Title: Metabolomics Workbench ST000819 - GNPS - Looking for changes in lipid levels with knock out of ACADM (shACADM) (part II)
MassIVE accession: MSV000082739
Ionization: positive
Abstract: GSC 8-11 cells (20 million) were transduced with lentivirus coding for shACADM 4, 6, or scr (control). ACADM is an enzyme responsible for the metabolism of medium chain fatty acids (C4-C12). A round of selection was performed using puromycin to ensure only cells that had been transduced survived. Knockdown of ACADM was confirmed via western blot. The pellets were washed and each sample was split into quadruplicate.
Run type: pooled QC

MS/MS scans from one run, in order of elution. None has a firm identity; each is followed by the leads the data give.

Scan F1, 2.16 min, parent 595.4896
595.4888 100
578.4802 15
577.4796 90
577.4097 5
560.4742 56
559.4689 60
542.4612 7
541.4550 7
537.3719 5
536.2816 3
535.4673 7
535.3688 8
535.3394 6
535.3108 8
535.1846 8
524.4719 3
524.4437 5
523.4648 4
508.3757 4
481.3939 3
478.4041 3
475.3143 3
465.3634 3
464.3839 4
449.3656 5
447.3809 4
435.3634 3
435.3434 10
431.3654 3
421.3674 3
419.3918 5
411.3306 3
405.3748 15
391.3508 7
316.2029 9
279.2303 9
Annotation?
Best ion formula, uncertain: C36H67O6+. This ion alone may not settle the call.

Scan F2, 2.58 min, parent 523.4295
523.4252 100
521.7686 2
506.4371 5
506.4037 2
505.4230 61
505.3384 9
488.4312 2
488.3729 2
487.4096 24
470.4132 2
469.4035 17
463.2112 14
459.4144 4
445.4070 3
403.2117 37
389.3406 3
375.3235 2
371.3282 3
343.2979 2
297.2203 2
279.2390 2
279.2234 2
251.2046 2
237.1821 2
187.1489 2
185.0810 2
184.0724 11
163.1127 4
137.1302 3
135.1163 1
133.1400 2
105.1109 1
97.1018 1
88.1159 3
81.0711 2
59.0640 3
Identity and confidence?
Losses from the precursor: 2 H2O to 487.4096. Small ions: 163.1127 C11H15O+.

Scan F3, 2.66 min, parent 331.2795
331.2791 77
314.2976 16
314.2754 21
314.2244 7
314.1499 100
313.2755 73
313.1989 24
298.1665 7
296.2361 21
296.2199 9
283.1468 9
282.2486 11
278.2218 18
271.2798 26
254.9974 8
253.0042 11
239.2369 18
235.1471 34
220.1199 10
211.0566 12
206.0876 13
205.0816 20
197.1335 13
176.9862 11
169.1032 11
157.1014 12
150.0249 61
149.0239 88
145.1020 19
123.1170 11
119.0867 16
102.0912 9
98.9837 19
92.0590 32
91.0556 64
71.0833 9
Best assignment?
Small ions: 123.1170 C9H15+.

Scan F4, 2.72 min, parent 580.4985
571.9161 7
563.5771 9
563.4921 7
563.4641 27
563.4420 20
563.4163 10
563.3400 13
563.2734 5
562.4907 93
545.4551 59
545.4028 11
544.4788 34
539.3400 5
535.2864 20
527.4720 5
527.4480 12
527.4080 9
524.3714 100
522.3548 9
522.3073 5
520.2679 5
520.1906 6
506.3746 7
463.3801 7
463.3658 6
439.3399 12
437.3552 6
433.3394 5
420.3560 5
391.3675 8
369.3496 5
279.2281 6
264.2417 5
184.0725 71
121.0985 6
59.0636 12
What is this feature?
Losses from the precursor: H2O to 562.4907, 2 H2O to 544.4788.

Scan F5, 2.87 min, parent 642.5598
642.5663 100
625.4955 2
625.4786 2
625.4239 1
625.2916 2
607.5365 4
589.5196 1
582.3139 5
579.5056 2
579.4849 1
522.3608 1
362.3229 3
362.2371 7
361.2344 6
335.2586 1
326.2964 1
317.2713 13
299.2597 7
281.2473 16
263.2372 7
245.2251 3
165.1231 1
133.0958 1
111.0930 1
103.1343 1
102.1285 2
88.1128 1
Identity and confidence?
Small ions: 165.1231 C6H17N2O3+, 102.1285 C6H16N+.

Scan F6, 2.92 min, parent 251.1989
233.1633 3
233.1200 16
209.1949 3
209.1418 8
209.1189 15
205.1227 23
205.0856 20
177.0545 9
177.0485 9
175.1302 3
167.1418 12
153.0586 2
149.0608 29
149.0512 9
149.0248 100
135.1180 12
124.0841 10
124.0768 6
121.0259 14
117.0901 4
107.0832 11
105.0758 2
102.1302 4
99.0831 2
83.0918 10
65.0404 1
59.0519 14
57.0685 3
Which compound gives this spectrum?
Best ion formula, uncertain: C16H27O2+. May be an in-source fragment.

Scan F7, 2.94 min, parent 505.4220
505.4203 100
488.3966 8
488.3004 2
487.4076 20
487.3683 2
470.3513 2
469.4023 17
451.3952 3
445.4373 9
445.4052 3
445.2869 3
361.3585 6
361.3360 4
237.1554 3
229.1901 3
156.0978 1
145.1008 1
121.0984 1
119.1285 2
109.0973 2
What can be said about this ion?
Losses from the precursor: NH3 to 488.3966, 2 H2O to 469.4023. Small ions: 145.1008 C11H13+, 119.1285 C4H15N4+.

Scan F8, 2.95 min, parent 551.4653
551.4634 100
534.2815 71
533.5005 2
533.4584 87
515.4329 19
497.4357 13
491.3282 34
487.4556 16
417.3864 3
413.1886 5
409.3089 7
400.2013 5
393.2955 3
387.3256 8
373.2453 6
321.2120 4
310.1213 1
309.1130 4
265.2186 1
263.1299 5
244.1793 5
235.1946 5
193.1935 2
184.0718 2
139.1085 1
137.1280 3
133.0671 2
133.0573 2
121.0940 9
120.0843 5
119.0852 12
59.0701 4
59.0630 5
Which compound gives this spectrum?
Losses from the precursor: H2O to 533.4584, 3 H2O to 497.4357. Small ions: 119.0852 C9H11+.

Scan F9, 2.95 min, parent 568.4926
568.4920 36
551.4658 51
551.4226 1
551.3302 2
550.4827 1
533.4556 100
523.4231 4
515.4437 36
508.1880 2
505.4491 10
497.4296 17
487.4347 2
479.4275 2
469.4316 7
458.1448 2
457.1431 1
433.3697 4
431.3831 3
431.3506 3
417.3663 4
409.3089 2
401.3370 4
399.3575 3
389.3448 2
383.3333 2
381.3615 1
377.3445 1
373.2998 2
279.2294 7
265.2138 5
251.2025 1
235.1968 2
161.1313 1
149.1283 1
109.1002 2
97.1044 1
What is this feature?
Best ion formula, uncertain: C34H66NO5+. Estimated probability 0.58.
Assigned peaks: 515.4437 C34H59O3+ (loss of 2 H2O + NH3) | 533.4556 C34H61O4+ (loss of H2O + NH3) | 551.4658 C34H63O5+ (loss of NH3) | 568.4920 C34H66NO5+ (precursor)

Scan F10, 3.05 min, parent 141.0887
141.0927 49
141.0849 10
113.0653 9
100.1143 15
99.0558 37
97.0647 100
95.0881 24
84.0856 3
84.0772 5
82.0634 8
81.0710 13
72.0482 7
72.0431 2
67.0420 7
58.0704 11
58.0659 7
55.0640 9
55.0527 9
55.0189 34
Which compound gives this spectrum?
Small ions: 99.0558 C4H7N2O+.

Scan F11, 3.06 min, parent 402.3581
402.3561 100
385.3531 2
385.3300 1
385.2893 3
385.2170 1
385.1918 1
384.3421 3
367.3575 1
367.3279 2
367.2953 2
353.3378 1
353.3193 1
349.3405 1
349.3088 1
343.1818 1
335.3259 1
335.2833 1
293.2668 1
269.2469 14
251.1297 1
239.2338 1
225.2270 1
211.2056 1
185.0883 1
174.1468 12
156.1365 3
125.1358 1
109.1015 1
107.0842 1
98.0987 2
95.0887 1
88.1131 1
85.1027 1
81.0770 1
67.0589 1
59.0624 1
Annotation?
Best ion formula, uncertain: C23H48NO4+.

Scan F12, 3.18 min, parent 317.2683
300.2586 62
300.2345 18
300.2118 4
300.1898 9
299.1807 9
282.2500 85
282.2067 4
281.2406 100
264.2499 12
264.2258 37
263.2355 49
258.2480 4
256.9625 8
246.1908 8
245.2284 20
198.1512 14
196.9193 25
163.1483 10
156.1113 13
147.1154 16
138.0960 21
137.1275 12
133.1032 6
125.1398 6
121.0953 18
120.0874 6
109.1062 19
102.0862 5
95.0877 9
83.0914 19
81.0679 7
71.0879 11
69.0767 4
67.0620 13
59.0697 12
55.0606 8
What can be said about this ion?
Best ion formula, uncertain: C18H37O4+. A better scan would help confirm this.

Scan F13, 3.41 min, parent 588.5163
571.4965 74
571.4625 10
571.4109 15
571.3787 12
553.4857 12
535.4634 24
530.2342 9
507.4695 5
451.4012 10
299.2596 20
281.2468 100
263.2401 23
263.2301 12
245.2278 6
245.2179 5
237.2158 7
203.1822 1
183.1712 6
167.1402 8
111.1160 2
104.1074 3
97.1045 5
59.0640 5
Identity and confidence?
Tentative formulas, best first: C34H70NO6+ 0.37.

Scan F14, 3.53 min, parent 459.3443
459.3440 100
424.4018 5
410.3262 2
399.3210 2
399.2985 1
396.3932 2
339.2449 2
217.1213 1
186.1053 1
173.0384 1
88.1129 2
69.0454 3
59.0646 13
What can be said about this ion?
Small ions: 88.1129 C5H14N+, 69.0454 C3H5N2+.

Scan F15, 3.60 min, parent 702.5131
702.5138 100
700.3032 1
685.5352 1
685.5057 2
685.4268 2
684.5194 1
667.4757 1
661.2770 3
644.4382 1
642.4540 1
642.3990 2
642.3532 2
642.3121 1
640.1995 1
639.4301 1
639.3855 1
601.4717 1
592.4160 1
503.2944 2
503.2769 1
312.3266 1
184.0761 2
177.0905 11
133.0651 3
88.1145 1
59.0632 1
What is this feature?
Losses from the precursor: H2O + NH3 to 667.4757. Tentative formulas, best first: C38H72NO10+ 0.32.

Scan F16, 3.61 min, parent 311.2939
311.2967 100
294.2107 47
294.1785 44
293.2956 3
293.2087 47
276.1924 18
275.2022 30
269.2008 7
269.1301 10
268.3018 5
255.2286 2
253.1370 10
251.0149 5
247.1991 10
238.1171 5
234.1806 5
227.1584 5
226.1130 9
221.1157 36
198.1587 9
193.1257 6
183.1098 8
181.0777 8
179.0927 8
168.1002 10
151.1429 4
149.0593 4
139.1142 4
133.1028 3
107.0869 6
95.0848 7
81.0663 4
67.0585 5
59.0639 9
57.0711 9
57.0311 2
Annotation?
Best ion formula, uncertain: C20H39O2+.
